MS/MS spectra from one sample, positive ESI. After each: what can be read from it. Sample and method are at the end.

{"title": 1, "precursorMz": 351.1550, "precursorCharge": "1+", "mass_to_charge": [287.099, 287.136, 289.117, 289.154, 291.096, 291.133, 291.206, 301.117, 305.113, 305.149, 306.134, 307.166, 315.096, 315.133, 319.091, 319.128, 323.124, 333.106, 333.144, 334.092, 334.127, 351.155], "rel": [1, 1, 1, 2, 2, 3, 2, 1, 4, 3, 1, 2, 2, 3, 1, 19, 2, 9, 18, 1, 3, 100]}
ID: Best ion formula, uncertain: C17H23N2O6+. Observed at 2.5 min.
Fragment ions: 289.117 C15H17N2O4+ loss of C2H6O2 | 289.154 C16H21N2O3+ loss of CH2O3 | 291.096 C14H15N2O5+ loss of C3H8O | 291.133 C15H19N2O4+ loss of C2H4O2 | 301.117 C16H17N2O4+ loss of CH6O2 | 305.113 C15H17N2O5+ loss of C2H6O | 305.149 C16H21N2O4+ loss of CH2O2 | 315.133 C17H19N2O4+ loss of 2 H2O | 319.128 C16H19N2O5+ loss of CH4O | 333.144 C17H21N2O5+ loss of H2O | 334.127 C17H20NO6+ loss of NH3 | 351.155 C17H23N2O6+ precursor

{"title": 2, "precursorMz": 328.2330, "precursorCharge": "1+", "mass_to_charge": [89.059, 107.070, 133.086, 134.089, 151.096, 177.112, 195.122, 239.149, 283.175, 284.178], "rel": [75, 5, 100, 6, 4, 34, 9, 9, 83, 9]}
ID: [M+NH4]+ of C14H30O7; best candidate, uncertain: CCOCCOCCOCCOCCOCCOCCO. Observed at 2.6 min.
Fragment ions: 89.059 C4H9O2+ | 107.070 C4H11O3+ | 133.086 C6H13O3+ | 151.096 C6H15O4+ | 177.112 C8H17O4+ | 195.122 C8H19O5+ | 239.149 C10H23O6+ loss of C4H11NO | 283.175 C12H27O7+ loss of C2H7N
Ranked candidates for C14H30O7 [M+NH4]+: CCOCCOCCOCCOCCOCCOCCO (0.62) | not listed (0.38)

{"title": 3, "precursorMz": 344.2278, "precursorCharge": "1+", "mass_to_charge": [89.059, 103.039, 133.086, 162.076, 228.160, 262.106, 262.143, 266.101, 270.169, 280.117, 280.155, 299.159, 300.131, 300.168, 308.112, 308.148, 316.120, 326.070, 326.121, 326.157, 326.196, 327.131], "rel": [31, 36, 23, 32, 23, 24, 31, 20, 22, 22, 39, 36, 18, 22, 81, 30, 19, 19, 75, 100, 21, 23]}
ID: Best ion formula, uncertain: C14H34NO8+. A better scan would help confirm this. Observed at 2.7 min.

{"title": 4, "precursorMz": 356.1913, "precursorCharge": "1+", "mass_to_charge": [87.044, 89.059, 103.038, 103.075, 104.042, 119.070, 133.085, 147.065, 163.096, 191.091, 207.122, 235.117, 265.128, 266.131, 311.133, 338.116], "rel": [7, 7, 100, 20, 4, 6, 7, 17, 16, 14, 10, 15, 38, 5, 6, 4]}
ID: C14H30NO9+; most likely C14H26O9 as [M+NH4]+. No structure assigned. Observed at 2.7 min.
Fragment ions: 87.044 C4H7O2+ | 89.059 C4H9O2+ | 103.038 C4H7O3+ | 103.075 C5H11O2+ | 119.070 C5H11O3+ | 133.085 C6H13O3+ | 147.065 C6H11O4+ | 163.096 C7H15O4+ | 191.091 C8H15O5+ | 207.122 C9H19O5+ | 235.117 C10H19O6+ | 265.128 C11H21O7+ loss of C3H9NO2 | 311.133 C12H23O9+ loss of C2H7N
Ranked candidates for C14H26O9 [M+NH4]+: CCOC(=O)COCCOCCOCCOCCOCC(=O)O (0.21) | not listed (0.79)

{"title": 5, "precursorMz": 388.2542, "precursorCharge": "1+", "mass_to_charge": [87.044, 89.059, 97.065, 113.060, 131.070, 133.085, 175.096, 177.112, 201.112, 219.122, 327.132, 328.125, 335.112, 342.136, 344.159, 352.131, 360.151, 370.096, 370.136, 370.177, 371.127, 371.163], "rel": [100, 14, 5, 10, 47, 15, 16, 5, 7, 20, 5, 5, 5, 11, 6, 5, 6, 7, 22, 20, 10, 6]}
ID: Tentatively Octaethylene glycol, OCCOCCOCCOCCOCCOCCOCCOCCO or a related isomer (C16H34O9, [M+NH4]+). Observed at 2.8 min.
Fragment ions: 87.044 C4H7O2+ | 89.059 C4H9O2+ | 97.065 C6H9O+ | 113.060 C6H9O2+ | 131.070 C6H11O3+ | 133.085 C6H13O3+ | 175.096 C8H15O4+ | 177.112 C8H17O4+ | 201.112 C10H17O4+
Ranked candidates for C16H34O9 [M+NH4]+: Octaethylene glycol, OCCOCCOCCOCCOCCOCCOCCOCCO (0.43) | not listed (0.57)

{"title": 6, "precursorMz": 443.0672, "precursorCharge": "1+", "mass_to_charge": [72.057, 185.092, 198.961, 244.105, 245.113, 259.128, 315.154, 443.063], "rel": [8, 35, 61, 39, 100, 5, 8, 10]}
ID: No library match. Formula candidates: C18H20ClN2O7S+, score 0.17. Observed at 2.8 min.

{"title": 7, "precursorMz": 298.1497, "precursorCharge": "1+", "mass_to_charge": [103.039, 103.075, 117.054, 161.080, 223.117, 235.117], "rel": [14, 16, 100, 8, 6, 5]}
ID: [M+NH4]+ of C11H20O8; best candidate, uncertain: COC(=O)COCCOCCOCCOCC(=O)O. Class: Carboxylic acids and derivatives. Observed at 3.1 min.
Fragment ions: 103.039 C4H7O3+ | 103.075 C5H11O2+ | 117.054 C5H9O3+ | 161.080 C7H13O4+ | 223.117 C9H19O6+ loss of C2H5NO2 | 235.117 C10H19O6+ loss of CH5NO2
Ranked candidates for C11H20O8 [M+NH4]+: COC(=O)COCCOCCOCCOCC(=O)O (0.57) | not listed (0.43)

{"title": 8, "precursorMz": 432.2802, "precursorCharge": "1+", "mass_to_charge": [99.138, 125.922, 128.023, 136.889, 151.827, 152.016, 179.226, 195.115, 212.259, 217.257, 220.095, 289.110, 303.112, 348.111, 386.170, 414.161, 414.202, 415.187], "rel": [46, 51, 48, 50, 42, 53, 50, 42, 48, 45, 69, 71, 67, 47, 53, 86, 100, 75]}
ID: The ion is C18H42NO10+. A better scan would help confirm this. Observed at 3.1 min.

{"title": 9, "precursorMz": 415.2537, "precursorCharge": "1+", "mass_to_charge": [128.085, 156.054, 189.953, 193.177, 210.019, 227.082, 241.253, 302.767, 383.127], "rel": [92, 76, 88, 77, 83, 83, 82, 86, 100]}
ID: Best ion formula, uncertain: C18H39O10+. A better scan would help confirm this. Observed at 3.2 min.

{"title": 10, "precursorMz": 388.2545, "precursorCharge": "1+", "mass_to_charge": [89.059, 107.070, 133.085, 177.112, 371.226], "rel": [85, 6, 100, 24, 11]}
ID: [M+NH4]+ of C16H34O9, probably Octaethylene glycol, OCCOCCOCCOCCOCCOCCOCCOCCO. Observed at 3.2 min.
Fragment ions: 89.059 C4H9O2+ | 107.070 C4H11O3+ | 133.085 C6H13O3+ | 177.112 C8H17O4+ | 371.226 C16H35O9+ loss of NH3
Ranked candidates for C16H34O9 [M+NH4]+: Octaethylene glycol, OCCOCCOCCOCCOCCOCCOCCOCCO (0.89) | not listed (0.11)

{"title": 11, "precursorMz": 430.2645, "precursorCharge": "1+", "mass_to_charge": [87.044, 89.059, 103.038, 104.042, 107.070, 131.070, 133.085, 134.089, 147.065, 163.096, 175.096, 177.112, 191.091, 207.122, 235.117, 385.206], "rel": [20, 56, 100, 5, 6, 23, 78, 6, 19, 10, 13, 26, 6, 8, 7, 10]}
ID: [M+NH4]+ of C18H36O10; best candidate, uncertain: CCOC(=O)COCCOCCOCCOCCOCCOCCOCCO. Observed at 3.3 min.
Fragment ions: 87.044 C4H7O2+ | 89.059 C4H9O2+ | 103.038 C4H7O3+ | 107.070 C4H11O3+ | 131.070 C6H11O3+ | 133.085 C6H13O3+ | 147.065 C6H11O4+ | 163.096 C7H15O4+ | 175.096 C8H15O4+ | 177.112 C8H17O4+ | 191.091 C8H15O5+ | 207.122 C9H19O5+ | 235.117 C10H19O6+ | 385.206 C16H33O10+ loss of C2H7N
Ranked candidates for C18H36O10 [M+NH4]+: CCOC(=O)COCCOCCOCCOCCOCCOCCOCCO (0.68) | COC(=O)CCOCCOCCOCCOCCOCCOCCOCCO (0.05) | not listed (0.27)

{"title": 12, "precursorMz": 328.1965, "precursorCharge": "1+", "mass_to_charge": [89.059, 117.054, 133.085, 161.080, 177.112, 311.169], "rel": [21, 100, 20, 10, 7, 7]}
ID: [M+NH4]+ of C13H26O8, probably COC(=O)COCCOCCOCCOCCOCCO. Observed at 3.4 min.
Fragment ions: 89.059 C4H9O2+ | 117.054 C5H9O3+ | 133.085 C6H13O3+ | 161.080 C7H13O4+ | 177.112 C8H17O4+ | 311.169 C13H27O8+ loss of NH3
Ranked candidates for C13H26O8 [M+NH4]+: COC(=O)COCCOCCOCCOCCOCCO (0.73) | not listed (0.27)

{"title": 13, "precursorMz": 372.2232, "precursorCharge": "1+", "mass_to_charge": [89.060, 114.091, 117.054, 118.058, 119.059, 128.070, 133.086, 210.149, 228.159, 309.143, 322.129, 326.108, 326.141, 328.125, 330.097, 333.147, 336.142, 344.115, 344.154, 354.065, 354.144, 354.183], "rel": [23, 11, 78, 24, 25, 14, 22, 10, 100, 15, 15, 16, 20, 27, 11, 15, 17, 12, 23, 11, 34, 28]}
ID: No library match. Formula: undetermined. Low-mass fragments fit 133.086 C6H13O3+, 128.070 C6H10NO2+, 117.054 C5H9O3+, 114.091 C6H12NO+, 89.060 C4H9O2+. Often a marker: 133.086 (polyethylene glycol unit), 89.060 (polyethylene glycol unit); isomers are possible. Observed at 3.4 min.

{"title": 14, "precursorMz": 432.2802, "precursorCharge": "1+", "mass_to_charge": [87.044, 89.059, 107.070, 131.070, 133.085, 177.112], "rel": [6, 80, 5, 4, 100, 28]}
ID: [M+NH4]+ of C18H38O10, probably Nonaethylene glycol, OCCOCCOCCOCCOCCOCCOCCOCCOCCO. Class: Organooxygen compounds. Observed at 3.4 min.
Fragment ions: 87.044 C4H7O2+ | 89.059 C4H9O2+ | 107.070 C4H11O3+ | 131.070 C6H11O3+ | 133.085 C6H13O3+ | 177.112 C8H17O4+
Ranked candidates for C18H38O10 [M+NH4]+: Nonaethylene glycol, OCCOCCOCCOCCOCCOCCOCCOCCOCCO (0.87) | not listed (0.13)

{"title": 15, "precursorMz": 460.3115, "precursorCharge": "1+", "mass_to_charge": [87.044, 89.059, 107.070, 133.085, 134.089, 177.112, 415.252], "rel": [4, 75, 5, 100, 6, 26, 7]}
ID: [M+NH4]+ of C20H42O10; best candidate, uncertain: PEG-10EO, CCOCCOCCOCCOCCOCCOCCOCCOCCOCCO. Observed at 3.5 min.
Fragment ions: 87.044 C4H7O2+ | 89.059 C4H9O2+ | 107.070 C4H11O3+ | 133.085 C6H13O3+ | 177.112 C8H17O4+ | 415.252 C18H39O10+ loss of C2H7N
Ranked candidates for C20H42O10 [M+NH4]+: PEG-10EO, CCOCCOCCOCCOCCOCCOCCOCCOCCOCCO (0.55) | not listed (0.45)

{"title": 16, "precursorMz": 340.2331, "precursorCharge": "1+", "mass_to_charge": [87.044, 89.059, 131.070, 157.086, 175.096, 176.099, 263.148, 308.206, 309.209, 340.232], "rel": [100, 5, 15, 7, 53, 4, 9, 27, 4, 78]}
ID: Best ion formula, uncertain: C15H34NO7+. A better scan would help confirm this. Observed at 3.6 min.
Fragment ions: 87.044 C4H7O2+ | 89.059 C4H9O2+ | 131.070 C6H11O3+ | 157.086 C8H13O3+ | 175.096 C8H15O4+ | 263.148 C12H23O6+ loss of C3H11NO | 308.206 C14H30NO6+ loss of CH4O | 340.232 C15H34NO7+ precursor

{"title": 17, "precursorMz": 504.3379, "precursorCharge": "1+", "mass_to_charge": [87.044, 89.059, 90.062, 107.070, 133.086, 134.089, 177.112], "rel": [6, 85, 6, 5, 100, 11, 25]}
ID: [M+NH4]+ of C22H46O11; best candidate, uncertain: CCOCCOCCOCCOCCOCCOCCOCCOCCOCCOCCO. Class: Organooxygen compounds. Observed at 3.6 min.
Fragment ions: 87.044 C4H7O2+ | 89.059 C4H9O2+ | 107.070 C4H11O3+ | 133.086 C6H13O3+ | 177.112 C8H17O4+
Ranked candidates for C22H46O11 [M+NH4]+: CCOCCOCCOCCOCCOCCOCCOCCOCCOCCOCCO (0.63) | OCCOCCOCCOCCOCCCCOCCOCCOCCOCCOCCO (0.03) | not listed (0.34)

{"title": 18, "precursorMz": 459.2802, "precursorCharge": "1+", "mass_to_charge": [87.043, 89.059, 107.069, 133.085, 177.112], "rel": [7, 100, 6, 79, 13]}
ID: [M+H]+ of C20H42O11, probably decaethylene glycol, OCCOCCOCCOCCOCCOCCOCCOCCOCCOCCO. A better scan would help confirm this. Observed at 3.7 min.
Fragment ions: 87.043 C4H7O2+ | 89.059 C4H9O2+ | 107.069 C4H11O3+ | 133.085 C6H13O3+ | 177.112 C8H17O4+
Ranked candidates for C20H42O11 [M+H]+: decaethylene glycol, OCCOCCOCCOCCOCCOCCOCCOCCOCCOCCO (0.76) | not listed (0.24)

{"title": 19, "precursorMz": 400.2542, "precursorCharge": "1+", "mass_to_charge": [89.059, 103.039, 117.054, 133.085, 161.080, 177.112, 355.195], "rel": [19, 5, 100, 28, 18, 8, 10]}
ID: C17H38NO9+; most likely C17H34O9 as [M+NH4]+. No structure assigned. Class: Carboxylic acids and derivatives. Observed at 3.7 min.
Fragment ions: 89.059 C4H9O2+ | 103.039 C4H7O3+ | 117.054 C5H9O3+ | 133.085 C6H13O3+ | 161.080 C7H13O4+ | 177.112 C8H17O4+ | 355.195 C15H31O9+ loss of C2H7N
Ranked candidates for C17H34O9 [M+NH4]+: CCOCCOCCOCCOCCOCCOCCOCC(=O)OC (0.50) | CCOC(=O)CCOCCOCCOCCOCCOCCOCCO (0.14) | not listed (0.36)

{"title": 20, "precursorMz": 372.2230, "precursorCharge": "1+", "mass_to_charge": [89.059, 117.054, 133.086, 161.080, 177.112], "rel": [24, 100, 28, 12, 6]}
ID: [M+NH4]+ of C15H30O9, probably COC(=O)COCCOCCOCCOCCOCCOCCO. Class: Carboxylic acids and derivatives. Observed at 3.7 min.
Fragment ions: 89.059 C4H9O2+ | 117.054 C5H9O3+ | 133.086 C6H13O3+ | 161.080 C7H13O4+ | 177.112 C8H17O4+
Ranked candidates for C15H30O9 [M+NH4]+: COC(=O)COCCOCCOCCOCCOCCOCCO (0.73) | O=C(O)CCOCCOCCOCCOCCOCCOCCO (0.05) | not listed (0.22)

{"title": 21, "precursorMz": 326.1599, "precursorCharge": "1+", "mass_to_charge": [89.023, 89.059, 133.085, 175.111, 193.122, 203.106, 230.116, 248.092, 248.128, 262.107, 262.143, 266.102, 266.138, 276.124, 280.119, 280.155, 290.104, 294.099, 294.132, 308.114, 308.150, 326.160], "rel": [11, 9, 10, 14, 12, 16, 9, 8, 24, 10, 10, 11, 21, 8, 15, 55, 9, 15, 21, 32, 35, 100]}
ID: C16H24NO6+; most likely C16H23NO6 as [M+H]+. No structure assigned. Observed at 3.8 min.
Fragment ions: 89.023 C3H5O3+ | 89.059 C4H9O2+ | 133.085 C6H13O3+ | 175.111 C12H15O+ | 193.122 C12H17O2+ | 203.106 C13H15O2+ | 230.116 C14H16NO2+ loss of C2H8O4 | 248.128 C14H18NO3+ loss of C2H6O3 | 262.107 C14H16NO4+ loss of C2H8O2 | 262.143 C15H20NO3+ loss of CH2O2 + H2O | 266.102 C13H16NO5+ loss of C3H8O | 266.138 C14H20NO4+ loss of C2H4O2 | 294.132 C15H20NO5+ loss of CH4O | 326.160 C16H24NO6+ precursor

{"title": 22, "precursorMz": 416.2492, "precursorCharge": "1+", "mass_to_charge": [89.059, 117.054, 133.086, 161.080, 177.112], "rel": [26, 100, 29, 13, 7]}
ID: Tentatively COC(=O)COCCOCCOCCOCCOCCOCCOCCO or a related isomer (C17H34O10, [M+NH4]+). Observed at 3.9 min.
Fragment ions: 89.059 C4H9O2+ | 117.054 C5H9O3+ | 133.086 C6H13O3+ | 161.080 C7H13O4+ | 177.112 C8H17O4+
Ranked candidates for C17H34O10 [M+NH4]+: COC(=O)COCCOCCOCCOCCOCCOCCOCCO (0.38) | not listed (0.62)

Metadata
Source given for the study: environmental samples
Instrument: LTQ Orbitrap Elite
Material: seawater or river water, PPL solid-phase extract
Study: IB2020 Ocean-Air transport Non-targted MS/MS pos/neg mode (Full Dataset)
